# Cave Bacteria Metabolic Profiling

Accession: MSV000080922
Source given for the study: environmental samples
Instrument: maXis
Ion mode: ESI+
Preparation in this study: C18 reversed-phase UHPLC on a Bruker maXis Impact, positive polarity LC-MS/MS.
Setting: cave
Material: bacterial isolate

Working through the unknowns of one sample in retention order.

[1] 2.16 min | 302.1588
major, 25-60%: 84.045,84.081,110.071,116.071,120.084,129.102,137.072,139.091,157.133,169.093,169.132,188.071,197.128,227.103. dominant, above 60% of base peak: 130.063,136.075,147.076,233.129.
Small ions: 116.071 C5H10NO2+, 84.081 C5H10N+. Formula: undetermined. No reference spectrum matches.

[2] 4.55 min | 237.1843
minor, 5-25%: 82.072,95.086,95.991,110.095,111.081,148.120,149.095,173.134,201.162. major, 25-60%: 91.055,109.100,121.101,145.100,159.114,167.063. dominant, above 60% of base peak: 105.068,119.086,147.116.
Losses from the precursor: 2 H2O to 201.162. Small ions: 95.086 C7H11+. Formula: undetermined. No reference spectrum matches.

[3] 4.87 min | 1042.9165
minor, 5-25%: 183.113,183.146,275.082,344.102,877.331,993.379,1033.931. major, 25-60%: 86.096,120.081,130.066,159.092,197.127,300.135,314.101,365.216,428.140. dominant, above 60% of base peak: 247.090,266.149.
Small ions: 86.096 C5H12N+. Formula: undetermined. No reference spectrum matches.

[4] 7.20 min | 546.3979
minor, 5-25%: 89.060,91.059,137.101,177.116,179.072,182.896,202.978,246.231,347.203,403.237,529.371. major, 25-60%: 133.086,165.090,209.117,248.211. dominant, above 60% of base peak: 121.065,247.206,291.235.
Best ion formula, uncertain: C29H56NO8+.
Peak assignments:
  529.371 C29H53O8+ (loss of NH3)
  403.237 C20H35O8+
  347.203 C17H31O7+
  291.235 C19H31O2+
  247.206 C17H27O+
  209.117 C12H17O3+
  179.072 C10H11O3+
  165.090 C10H13O2+
  121.065 C8H9O+

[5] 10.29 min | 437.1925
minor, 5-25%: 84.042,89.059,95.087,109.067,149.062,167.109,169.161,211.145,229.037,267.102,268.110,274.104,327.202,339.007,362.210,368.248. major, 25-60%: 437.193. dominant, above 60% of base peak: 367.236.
Small ions: 95.087 C7H11+, 89.059 C4H9O2+. Formula: undetermined. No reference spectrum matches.
